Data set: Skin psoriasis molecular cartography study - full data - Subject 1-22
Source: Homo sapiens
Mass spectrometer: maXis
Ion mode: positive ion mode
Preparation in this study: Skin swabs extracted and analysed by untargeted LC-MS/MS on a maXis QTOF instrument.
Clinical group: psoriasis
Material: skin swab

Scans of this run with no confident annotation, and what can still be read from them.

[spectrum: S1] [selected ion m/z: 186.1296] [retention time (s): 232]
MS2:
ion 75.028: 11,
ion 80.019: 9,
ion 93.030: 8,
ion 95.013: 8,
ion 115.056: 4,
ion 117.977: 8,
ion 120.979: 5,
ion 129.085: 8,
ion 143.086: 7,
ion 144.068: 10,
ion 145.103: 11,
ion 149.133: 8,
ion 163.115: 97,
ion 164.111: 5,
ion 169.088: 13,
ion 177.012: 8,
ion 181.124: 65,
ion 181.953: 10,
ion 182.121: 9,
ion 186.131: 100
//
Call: By mass alone: 143.086 C11H11+.

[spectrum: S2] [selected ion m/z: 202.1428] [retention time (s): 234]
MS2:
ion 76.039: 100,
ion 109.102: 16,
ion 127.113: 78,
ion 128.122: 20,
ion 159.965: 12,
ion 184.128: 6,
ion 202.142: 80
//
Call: [M+H]+ of C10H19NO3: Capryloylglycine, CCCCCCCC(=O)NCC(=O)O. This scan alone may not settle the call. Confidence 0.93.
Chance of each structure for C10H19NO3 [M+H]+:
  Capryloylglycine, CCCCCCCC(=O)NCC(=O)O 93%
  not listed 7%

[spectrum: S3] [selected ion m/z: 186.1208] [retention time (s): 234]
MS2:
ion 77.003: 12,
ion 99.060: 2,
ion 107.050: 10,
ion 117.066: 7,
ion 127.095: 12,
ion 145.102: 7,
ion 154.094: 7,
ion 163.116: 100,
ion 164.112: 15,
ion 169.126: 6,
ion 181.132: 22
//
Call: Not annotated.

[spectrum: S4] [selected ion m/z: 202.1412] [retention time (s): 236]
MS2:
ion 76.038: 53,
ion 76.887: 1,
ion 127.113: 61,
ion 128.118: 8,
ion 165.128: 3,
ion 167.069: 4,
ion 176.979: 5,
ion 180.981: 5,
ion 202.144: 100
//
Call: By mass alone: 127.113 C8H15O+, 76.038 C2H6NO2+.

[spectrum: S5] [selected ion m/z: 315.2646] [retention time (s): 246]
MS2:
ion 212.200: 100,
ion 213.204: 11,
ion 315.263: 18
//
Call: Tentative composition C17H35N2O3+. This scan alone may not settle the call. Confidence 0.84.

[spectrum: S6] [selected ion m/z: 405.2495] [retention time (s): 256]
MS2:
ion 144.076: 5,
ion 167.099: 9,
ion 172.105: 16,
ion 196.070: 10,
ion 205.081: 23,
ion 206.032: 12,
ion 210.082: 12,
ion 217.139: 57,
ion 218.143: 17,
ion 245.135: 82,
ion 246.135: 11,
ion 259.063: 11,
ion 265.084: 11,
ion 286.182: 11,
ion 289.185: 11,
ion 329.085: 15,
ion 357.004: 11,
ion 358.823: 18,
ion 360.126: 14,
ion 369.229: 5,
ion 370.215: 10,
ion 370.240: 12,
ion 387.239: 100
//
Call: The ion is C20H37O8+. This scan alone may not settle the call. Some main peaks are unassigned, so the spectrum may be mixed.

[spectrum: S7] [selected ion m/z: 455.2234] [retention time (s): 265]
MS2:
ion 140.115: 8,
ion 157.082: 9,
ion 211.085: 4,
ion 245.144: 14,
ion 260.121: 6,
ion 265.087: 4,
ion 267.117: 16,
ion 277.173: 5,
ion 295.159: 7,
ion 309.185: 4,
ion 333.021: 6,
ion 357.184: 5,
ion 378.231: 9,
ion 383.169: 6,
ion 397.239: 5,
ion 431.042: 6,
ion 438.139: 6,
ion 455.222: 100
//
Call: Tentative composition C21H36NaO9+. This ion alone may not settle the call.

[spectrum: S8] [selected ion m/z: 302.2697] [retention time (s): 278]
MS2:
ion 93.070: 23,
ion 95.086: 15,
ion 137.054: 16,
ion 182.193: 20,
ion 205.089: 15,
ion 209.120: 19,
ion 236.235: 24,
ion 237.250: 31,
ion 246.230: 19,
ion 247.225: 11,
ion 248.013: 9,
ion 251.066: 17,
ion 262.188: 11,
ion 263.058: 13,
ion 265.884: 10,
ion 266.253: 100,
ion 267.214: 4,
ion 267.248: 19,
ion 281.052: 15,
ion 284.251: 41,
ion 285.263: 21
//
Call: Tentative composition C17H36NO3+. This scan alone may not settle the call. Some main peaks are unassigned, so the spectrum may be mixed.

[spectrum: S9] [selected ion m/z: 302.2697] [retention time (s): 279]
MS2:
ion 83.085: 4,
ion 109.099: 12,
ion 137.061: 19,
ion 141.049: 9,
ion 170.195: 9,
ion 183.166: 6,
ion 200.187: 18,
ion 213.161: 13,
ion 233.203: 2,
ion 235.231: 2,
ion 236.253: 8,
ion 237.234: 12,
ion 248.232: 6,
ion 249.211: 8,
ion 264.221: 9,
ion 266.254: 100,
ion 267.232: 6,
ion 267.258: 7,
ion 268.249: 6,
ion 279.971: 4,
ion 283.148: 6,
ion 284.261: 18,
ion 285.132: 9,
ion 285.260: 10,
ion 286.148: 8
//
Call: The ion is C17H36NO3+. This scan alone may not settle the call. Some main peaks are unassigned, so the spectrum may be mixed.

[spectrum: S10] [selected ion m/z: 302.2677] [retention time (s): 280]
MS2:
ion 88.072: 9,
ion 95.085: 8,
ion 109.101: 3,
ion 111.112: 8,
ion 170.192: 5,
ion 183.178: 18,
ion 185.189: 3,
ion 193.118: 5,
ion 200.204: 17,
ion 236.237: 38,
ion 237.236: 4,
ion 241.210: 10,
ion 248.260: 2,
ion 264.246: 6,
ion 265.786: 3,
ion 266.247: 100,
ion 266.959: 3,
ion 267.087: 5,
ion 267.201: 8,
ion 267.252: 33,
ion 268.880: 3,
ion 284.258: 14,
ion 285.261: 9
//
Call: Tentative composition C17H36NO3+. This scan alone may not settle the call. Confidence 0.78.
Chance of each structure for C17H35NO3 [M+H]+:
  2-dodecyl-5-(hydroxymethyl)pyrrolidine-3,4-diol, CCCCCCCCCCCCC1NC(CO)C(O)C1O 12%
  2-(hydroxymethyl)-6-undecylpiperidine-3,4-diol, CCCCCCCCCCCC1CC(O)C(O)C(CO)N1 8%
  2-(1-hydroxytridecyl)pyrrolidine-3,4-diol, CCCCCCCCCCCCC(O)C1NCC(O)C1O 6%
  2-dodecylpiperidine-3,4,5-triol, CCCCCCCCCCCCC1NCC(O)C(O)C1O 4%
  not listed 70%

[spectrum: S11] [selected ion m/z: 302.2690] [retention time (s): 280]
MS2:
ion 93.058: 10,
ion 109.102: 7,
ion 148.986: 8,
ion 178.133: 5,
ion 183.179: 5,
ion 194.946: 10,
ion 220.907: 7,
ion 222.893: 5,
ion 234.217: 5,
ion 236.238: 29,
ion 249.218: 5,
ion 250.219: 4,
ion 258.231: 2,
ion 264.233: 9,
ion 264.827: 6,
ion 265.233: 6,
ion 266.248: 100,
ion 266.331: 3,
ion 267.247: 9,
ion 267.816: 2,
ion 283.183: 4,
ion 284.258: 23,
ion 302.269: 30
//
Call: The ion is C17H36NO3+. This scan alone may not settle the call. Confidence 0.90.
Chance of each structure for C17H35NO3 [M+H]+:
  2-dodecyl-5-(hydroxymethyl)pyrrolidine-3,4-diol, CCCCCCCCCCCCC1NC(CO)C(O)C1O 12%
  2-(hydroxymethyl)-6-undecylpiperidine-3,4-diol, CCCCCCCCCCCC1CC(O)C(O)C(CO)N1 7%
  2-(1-hydroxytridecyl)pyrrolidine-3,4-diol, CCCCCCCCCCCCC(O)C1NCC(O)C1O 6%
  not listed 75%

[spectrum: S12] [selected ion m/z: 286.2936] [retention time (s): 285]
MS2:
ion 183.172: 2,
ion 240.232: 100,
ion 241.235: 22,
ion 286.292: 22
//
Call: C17H37N2O+; most likely C17H36N2O as [M+H]+. No structure assigned. What was isolated is the M+1 isotope of that ion. Confidence 0.83.

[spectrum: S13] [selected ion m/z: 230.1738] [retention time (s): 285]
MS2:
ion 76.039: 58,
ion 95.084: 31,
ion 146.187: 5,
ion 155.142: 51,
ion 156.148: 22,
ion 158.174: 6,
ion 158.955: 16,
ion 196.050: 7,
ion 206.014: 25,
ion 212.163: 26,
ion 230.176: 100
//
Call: Tentatively Gly-C10:0, CCCCCCCCCC(=O)NCC(=O)O (C12H23NO3, [M+H]+). This scan alone may not settle the call. Confidence 0.53.
Chance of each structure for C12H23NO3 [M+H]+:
  Gly-C10:0, CCCCCCCCCC(=O)NCC(=O)O 53%
  not listed 47%

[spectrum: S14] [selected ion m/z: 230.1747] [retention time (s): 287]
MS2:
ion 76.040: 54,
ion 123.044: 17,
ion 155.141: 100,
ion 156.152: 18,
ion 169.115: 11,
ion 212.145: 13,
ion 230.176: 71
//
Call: The ion is C12H24NO3+. This scan alone may not settle the call.

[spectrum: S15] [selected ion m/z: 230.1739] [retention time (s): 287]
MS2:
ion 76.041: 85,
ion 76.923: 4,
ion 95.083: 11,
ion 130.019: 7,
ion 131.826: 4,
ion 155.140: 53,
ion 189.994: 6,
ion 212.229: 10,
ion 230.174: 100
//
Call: The ion is C12H24NO3+. This scan alone may not settle the call.

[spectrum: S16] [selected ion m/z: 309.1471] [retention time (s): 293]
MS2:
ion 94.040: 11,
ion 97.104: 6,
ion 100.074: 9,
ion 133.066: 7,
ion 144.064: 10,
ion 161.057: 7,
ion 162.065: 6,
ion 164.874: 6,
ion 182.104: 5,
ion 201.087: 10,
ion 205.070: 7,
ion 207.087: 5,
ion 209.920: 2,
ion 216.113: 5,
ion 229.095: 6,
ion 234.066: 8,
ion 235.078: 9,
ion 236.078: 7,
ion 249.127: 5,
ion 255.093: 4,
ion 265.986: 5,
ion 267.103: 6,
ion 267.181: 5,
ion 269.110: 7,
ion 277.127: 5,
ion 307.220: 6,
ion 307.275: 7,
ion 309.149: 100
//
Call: The ion is C20H21O3+. This scan alone may not settle the call.
